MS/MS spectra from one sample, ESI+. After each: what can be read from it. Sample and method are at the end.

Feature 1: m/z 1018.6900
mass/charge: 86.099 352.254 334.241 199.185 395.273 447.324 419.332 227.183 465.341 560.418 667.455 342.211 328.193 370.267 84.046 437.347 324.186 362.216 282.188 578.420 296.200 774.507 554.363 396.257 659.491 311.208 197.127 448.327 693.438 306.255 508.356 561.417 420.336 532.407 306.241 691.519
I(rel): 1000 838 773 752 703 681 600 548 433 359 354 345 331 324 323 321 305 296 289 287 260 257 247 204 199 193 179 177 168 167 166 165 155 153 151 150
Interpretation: Ion formula probably C53H92N7O12+. Observed at 10.9 min.
Annotated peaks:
  197.127: C8H15N5O+•
  282.188: C8H24N7O4+
  296.200: C20H26NO+
  324.186: C11H26N5O6+
  328.193: C9H26N7O6+
  334.241: C23H30N2+•
  352.254: C14H34N5O5+
  370.267: C14H36N5O6+
  395.273: C30H35+
  396.257: C14H34N7O6+
  419.332: C30H43O+
  691.519: C35H71N4O9+
  774.507: C39H72N3O12+

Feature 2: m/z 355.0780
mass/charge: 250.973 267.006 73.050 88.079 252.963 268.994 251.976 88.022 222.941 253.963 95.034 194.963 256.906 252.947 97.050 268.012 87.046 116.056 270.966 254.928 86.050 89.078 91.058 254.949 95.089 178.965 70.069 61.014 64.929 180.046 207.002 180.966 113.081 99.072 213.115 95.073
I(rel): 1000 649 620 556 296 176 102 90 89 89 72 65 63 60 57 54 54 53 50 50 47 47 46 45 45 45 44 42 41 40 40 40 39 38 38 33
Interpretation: Likely inorganic or metal-containing ion. This scan alone may not settle the call. Observed at 12.8 min.

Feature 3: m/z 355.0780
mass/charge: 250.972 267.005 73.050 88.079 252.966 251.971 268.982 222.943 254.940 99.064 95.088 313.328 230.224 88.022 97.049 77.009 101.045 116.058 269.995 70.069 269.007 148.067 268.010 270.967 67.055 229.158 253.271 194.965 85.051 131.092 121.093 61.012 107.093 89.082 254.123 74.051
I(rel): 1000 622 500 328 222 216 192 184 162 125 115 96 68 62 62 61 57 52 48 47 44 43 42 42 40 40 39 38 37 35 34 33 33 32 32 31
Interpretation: Likely inorganic or metal-containing ion. This scan alone may not settle the call. Observed at 12.8 min.

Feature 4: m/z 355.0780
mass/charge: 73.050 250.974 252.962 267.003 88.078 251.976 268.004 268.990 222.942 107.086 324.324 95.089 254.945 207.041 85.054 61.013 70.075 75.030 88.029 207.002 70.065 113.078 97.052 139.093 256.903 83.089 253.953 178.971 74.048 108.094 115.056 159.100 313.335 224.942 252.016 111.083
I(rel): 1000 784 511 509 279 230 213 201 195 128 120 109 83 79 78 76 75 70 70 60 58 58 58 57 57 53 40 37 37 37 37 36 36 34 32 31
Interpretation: Likely inorganic or metal-containing ion. This scan alone may not settle the call. Observed at 12.8 min.

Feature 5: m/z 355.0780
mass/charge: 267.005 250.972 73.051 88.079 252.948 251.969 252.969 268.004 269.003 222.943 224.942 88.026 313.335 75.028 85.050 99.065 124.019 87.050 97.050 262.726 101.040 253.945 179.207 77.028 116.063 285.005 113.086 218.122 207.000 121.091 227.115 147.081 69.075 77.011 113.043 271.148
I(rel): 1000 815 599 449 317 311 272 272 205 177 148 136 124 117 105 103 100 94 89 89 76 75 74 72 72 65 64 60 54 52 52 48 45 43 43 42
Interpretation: Likely inorganic or metal-containing ion. This scan alone may not settle the call. Observed at 12.8 min.

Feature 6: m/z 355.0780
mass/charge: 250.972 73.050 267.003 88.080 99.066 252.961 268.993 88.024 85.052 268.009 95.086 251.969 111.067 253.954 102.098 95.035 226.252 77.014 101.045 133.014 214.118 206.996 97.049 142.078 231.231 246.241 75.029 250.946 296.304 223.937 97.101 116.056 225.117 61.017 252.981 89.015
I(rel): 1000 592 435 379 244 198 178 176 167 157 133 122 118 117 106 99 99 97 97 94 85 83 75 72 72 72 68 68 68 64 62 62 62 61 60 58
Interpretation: Likely inorganic or metal-containing ion. This scan alone may not settle the call. Observed at 12.9 min.

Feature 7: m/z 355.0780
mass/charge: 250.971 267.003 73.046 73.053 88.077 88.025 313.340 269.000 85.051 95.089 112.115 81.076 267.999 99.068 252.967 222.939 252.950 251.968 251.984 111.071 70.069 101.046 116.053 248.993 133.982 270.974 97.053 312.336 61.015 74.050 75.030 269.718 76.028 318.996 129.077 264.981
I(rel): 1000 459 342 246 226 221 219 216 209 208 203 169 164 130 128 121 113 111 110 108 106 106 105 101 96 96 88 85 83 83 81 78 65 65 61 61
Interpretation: Likely inorganic or metal-containing ion. This scan alone may not settle the call. Observed at 12.9 min.

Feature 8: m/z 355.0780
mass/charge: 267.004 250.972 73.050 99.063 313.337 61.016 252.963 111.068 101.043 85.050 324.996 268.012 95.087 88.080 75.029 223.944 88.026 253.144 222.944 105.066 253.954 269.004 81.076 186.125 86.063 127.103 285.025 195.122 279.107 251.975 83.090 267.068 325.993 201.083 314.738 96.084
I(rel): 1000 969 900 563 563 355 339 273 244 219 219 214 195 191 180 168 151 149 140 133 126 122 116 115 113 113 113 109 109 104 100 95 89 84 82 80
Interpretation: Likely inorganic or metal-containing ion. This scan alone may not settle the call. Observed at 12.9 min.

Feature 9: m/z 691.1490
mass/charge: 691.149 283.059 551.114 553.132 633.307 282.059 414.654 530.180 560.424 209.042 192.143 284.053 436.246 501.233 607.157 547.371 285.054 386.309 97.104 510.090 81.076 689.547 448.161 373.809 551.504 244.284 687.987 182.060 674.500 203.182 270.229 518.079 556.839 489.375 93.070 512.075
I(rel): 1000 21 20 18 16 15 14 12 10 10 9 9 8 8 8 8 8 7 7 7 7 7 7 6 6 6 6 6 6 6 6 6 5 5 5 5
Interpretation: Ion formula probably C29H32NaO18+. Observed at 15.0 min.
